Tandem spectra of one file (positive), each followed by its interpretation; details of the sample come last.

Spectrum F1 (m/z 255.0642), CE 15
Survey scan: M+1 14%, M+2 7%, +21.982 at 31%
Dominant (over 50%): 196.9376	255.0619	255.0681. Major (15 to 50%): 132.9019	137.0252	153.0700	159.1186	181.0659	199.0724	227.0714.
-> Ion formula probably C15H11O4+. Much of the strong signal is not assigned to this ion. Elutes at 567 s.

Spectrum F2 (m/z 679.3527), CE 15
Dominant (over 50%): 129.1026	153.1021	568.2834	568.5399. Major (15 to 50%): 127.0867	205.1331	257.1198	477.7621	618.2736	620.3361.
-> Small ions: 129.1026 C6H13N2O+. The spectrum may be mixed. Elutes at 569 s.

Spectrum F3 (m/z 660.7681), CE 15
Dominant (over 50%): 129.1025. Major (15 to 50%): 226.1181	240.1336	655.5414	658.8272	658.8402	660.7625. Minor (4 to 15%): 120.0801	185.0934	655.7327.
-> Small ions: 129.1025 C6H13N2O+. The spectrum may be mixed. Elutes at 573 s.

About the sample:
MS platform: Waters SYNAPT G2-S
